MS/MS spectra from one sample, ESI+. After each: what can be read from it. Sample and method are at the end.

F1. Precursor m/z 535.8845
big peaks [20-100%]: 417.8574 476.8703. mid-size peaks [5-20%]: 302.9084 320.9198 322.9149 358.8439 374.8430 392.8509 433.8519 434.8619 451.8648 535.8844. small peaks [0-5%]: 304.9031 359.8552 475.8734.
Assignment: Likely inorganic or metal-containing ion. It comes off at 11.4 min.

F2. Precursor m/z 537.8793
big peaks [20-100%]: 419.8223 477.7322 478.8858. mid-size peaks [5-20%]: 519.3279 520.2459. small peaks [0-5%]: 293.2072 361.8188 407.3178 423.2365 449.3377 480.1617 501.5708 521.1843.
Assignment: Likely inorganic or metal-containing ion. This scan alone may not settle the call. It comes off at 11.4 min.

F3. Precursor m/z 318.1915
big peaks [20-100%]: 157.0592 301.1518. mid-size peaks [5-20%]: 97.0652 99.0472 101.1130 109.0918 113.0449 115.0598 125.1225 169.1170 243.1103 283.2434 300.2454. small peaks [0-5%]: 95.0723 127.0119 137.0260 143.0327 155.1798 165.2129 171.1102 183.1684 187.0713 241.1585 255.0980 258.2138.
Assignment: The ion is C15H28NO6+. This scan alone may not settle the call. It comes off at 11.0 min.

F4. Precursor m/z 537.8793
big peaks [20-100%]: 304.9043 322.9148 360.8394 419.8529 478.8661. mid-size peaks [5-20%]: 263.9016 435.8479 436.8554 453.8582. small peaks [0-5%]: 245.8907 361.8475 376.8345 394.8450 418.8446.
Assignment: Likely inorganic or metal-containing ion. It comes off at 11.3 min.

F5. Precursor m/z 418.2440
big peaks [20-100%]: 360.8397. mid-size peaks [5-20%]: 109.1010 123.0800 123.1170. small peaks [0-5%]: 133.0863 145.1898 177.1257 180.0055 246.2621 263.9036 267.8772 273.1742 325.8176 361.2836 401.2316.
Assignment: Fragments with one fitting formula: 123.1170 C9H15+, 109.1010 C8H13+. It comes off at 11.3 min.

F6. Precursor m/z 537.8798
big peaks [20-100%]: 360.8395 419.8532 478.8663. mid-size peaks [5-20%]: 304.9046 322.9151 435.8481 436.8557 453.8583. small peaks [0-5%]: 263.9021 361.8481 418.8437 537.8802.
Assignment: Likely inorganic or metal-containing ion. It comes off at 11.0 min.

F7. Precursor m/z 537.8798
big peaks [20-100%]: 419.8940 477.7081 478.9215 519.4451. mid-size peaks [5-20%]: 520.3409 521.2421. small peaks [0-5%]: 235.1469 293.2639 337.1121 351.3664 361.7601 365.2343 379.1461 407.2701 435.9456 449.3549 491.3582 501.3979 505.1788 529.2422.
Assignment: Likely inorganic or metal-containing ion. This scan alone may not settle the call. It comes off at 11.0 min.

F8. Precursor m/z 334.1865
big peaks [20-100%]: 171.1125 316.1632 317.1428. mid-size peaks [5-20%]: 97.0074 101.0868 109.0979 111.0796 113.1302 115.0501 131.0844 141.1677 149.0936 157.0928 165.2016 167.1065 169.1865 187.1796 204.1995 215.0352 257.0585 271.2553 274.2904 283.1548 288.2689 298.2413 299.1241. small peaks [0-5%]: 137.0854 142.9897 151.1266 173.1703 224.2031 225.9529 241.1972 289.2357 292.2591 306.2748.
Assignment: Fragments with one fitting formula: 171.1125 C8H15N2O2+, 115.0501 C4H7N2O2+. It comes off at 11.3 min.

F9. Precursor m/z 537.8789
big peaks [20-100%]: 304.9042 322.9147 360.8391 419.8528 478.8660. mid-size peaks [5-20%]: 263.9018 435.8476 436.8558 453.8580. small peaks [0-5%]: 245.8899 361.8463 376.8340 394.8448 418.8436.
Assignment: Likely inorganic or metal-containing ion. It comes off at 11.1 min.

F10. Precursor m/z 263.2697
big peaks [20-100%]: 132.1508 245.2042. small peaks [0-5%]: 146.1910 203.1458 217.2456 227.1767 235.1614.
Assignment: Tentative composition C14H35N2O2+. This scan alone may not settle the call. Much of the strong signal is not assigned to this ion. It comes off at 11.2 min.

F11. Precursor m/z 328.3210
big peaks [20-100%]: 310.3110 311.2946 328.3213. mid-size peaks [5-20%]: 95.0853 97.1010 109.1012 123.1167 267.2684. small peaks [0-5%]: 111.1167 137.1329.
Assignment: [M+H]+ of C20H41NO2; probably NAE 18:0, CCCCCCCCCCCCCCCCCC(=O)NCCO or a near isomer. Likely class: Organonitrogen compounds. It comes off at 11.1 min.
Structure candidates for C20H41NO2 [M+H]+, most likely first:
NAE 18:0, CCCCCCCCCCCCCCCCCC(=O)NCCO (0.70)
other (0.30)
Peak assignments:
95.0853 C7H11+
97.1010 C7H13+
109.1012 C8H13+
123.1167 C9H15+
267.2684 C18H35O+ (C2H7NO lost)
310.3110 C20H40NO+ (H2O lost)
311.2946 C20H39O2+ (NH3 lost)
328.3213 C20H42NO2+ (precursor)

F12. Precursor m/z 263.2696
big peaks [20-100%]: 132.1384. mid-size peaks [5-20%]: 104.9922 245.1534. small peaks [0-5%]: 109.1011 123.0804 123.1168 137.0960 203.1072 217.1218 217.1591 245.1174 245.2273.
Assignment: Tentative composition C14H35N2O2+. It comes off at 11.0 min.
Peak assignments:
132.1384 C7H18NO+ (C7H17NO lost)

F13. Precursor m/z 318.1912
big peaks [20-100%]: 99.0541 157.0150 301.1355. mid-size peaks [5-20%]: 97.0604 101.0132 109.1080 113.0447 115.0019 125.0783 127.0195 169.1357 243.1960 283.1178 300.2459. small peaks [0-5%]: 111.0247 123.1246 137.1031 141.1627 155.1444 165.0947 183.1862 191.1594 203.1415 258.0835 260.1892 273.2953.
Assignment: The ion is C15H28NO6+. This scan alone may not settle the call. Much of the strong signal is not assigned to this ion. It comes off at 11.3 min.

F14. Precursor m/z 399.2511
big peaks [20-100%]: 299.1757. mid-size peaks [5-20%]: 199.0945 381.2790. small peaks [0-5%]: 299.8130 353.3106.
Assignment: Tentative composition C18H40O7P+. This scan alone may not settle the call. It comes off at 11.1 min.

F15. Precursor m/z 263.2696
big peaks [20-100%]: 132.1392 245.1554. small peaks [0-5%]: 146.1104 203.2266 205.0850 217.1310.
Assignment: Tentative composition C14H35N2O2+. This scan alone may not settle the call. It comes off at 11.0 min.
Peak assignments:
132.1392 C7H18NO+ (C7H17NO lost)

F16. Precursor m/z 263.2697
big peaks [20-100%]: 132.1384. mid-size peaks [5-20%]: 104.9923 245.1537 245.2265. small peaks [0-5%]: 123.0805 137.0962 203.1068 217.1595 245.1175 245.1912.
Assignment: Tentative composition C14H35N2O2+. It comes off at 11.2 min.
Peak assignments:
132.1384 C7H18NO+ (C7H17NO lost)

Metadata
Sample origin: Homo sapiens
Acquired on: LTQ Velos ETD
Material: blood plasma
Method: LC-MS/MS lipidomics positive mode
Clinical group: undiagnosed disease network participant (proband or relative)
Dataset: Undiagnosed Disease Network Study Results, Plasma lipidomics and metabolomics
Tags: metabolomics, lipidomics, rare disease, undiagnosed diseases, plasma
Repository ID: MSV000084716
